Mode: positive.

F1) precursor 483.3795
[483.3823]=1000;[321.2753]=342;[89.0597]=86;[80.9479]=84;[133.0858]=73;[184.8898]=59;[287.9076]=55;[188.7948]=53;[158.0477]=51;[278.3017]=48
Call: Low-mass fragments fit 133.0858 C6H13O3+, 89.0597 C4H9O2+. Retention time: 7.9 min.

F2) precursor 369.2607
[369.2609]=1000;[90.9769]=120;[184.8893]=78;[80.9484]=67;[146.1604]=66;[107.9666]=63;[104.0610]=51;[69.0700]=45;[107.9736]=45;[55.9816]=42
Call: Composition C19H38NaO5+; not identified further. This ion alone may not settle the call. Retention time: 7.7 min.

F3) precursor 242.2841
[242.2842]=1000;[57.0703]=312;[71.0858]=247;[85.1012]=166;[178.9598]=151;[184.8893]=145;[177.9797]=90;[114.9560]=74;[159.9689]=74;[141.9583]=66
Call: Composition C16H36N+; not identified further. A better scan would help confirm this. Retention time: 7.8 min.
Fragment ions: 242.2842: precursor; 85.1012: C6H13+ (loss of C10H23N); 71.0858: C5H11+ (loss of C11H25N); 57.0703: C4H9+ (loss of C12H27N)

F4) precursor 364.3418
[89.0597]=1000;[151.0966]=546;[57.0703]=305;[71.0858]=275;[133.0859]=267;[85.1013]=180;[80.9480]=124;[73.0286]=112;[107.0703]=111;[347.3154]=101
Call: Likely 2-[2-(2-tetradecoxyethoxy)ethoxy]ethanol, CCCCCCCCCCCCCCOCCOCCOCCO or a close isomer (C20H42O4, [M+NH4]+). Class: Organooxygen compounds. Retention time: 7.8 min.
Fragment ions: 347.3154: C20H43O4+ (loss of NH3); 151.0966: C6H15O4+; 107.0703: C4H11O3+; 85.1013: C6H13+; 73.0286: C3H5O2+; 71.0858: C5H11+; 57.0703: C4H9+
Chance of each structure for C20H42O4 [M+NH4]+: 2-[2-(2-tetradecoxyethoxy)ethoxy]ethanol, CCCCCCCCCCCCCCOCCOCCOCCO: 0.70; something else: 0.30

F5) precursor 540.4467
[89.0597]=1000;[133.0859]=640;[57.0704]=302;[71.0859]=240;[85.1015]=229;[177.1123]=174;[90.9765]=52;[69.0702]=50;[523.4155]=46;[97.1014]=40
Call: Tentatively CCCCCCCCCCCCCCOCCOCCOCCOCCOCCOCCOCCO or a related isomer (C28H58O8, [M+NH4]+). Retention time: 7.7 min.
Fragment ions: 97.1014: C7H13+; 85.1015: C6H13+; 71.0859: C5H11+; 69.0702: C5H9+; 57.0704: C4H9+
Chance of each structure for C28H58O8 [M+NH4]+: CCCCCCCCCCCCCCOCCOCCOCCOCCOCCOCCOCCO: 0.61; something else: 0.39

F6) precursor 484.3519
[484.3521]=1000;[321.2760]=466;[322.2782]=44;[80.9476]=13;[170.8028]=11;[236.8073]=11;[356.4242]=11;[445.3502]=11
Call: Tentative composition C25H52NNaO4P+. A better scan would help confirm this. Retention time: 7.7 min.

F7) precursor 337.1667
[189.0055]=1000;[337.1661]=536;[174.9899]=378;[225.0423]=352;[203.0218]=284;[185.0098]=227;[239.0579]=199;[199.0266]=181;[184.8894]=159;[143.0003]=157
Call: Reads as metal adduct ion. Retention time: 7.8 min.

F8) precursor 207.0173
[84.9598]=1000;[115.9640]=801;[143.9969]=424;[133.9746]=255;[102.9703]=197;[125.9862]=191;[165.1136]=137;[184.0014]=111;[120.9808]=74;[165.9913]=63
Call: Reads as inorganic or metal-containing ion. Retention time: 7.8 min.

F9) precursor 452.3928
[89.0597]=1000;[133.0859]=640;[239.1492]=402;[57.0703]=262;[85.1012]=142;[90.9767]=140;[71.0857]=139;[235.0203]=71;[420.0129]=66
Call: Likely CCCCCCCCCCCCCCOCCOCCOCCOCCOCCO or a close isomer (C24H50O6, [M+NH4]+). Class: Organooxygen compounds. Retention time: 7.8 min.
Fragment ions: 239.1492: C10H23O6+; 85.1012: C6H13+; 71.0857: C5H11+; 57.0703: C4H9+
Chance of each structure for C24H50O6 [M+NH4]+: CCCCCCCCCCCCCCOCCOCCOCCOCCOCCO: 0.72; something else: 0.28

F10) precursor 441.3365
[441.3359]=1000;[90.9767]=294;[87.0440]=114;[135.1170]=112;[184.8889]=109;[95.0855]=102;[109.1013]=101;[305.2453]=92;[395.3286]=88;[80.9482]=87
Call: Likely formula C29H44O3 ([M+H]+, ion C29H45O3+). Retention time: 7.9 min.

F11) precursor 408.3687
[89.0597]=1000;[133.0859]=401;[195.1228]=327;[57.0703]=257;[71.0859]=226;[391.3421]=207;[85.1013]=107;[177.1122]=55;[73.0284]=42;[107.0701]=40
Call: Tentatively 2-[2-[2-(2-tetradecoxyethoxy)ethoxy]ethoxy]ethanol, CCCCCCCCCCCCCCOCCOCCOCCOCCO or a related isomer (C22H46O5, [M+NH4]+). Retention time: 7.8 min.
Fragment ions: 391.3421: C22H47O5+ (loss of NH3); 195.1228: C8H19O5+; 85.1013: C6H13+; 73.0284: C3H5O2+; 71.0859: C5H11+; 57.0703: C4H9+
Chance of each structure for C22H46O5 [M+NH4]+: 2-[2-[2-(2-tetradecoxyethoxy)ethoxy]ethoxy]ethanol, CCCCCCCCCCCCCCOCCOCCOCCOCCO: 0.69; something else: 0.31

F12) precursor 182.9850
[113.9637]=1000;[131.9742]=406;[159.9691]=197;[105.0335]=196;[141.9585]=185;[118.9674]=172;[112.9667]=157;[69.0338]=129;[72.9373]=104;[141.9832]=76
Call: Reads as inorganic or metal-containing ion. Retention time: 7.8 min.

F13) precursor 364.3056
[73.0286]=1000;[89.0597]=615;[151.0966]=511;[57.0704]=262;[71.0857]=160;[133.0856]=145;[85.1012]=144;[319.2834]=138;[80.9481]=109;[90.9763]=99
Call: Likely 2-[2-(2-dodecoxyethoxy)ethoxy]ethyl formate, CCCCCCCCCCCCOCCOCCOCCOC=O or a close isomer (C19H38O5, [M+NH4]+). Class: Carboxylic acids and derivatives. Retention time: 7.7 min.
Fragment ions: 319.2834: C18H39O4+ (loss of CH3NO); 151.0966: C6H15O4+; 85.1012: C6H13+; 73.0286: C3H5O2+; 71.0857: C5H11+; 57.0704: C4H9+
Chance of each structure for C19H38O5 [M+NH4]+: 2-[2-(2-dodecoxyethoxy)ethoxy]ethyl formate, CCCCCCCCCCCCOCCOCCOCCOC=O: 0.72; something else: 0.28

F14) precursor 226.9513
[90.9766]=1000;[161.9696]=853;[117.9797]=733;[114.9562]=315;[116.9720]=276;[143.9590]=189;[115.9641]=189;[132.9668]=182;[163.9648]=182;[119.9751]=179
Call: Reads as inorganic or metal-containing ion. Retention time: 7.8 min.

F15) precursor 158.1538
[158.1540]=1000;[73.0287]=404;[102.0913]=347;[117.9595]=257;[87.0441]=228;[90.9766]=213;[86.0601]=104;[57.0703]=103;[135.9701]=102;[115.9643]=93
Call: Tentative composition C9H20NO+. Retention time: 7.8 min.

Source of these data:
Organism: Mus musculus
Mass spectrometer: Q Exactive
Preparation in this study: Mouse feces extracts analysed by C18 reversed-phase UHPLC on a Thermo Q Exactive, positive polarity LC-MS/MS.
Medium: high-fat diet
Material: feces
Genotype: Fpr1 knockout
Title: SEED - Fpr1
Tags: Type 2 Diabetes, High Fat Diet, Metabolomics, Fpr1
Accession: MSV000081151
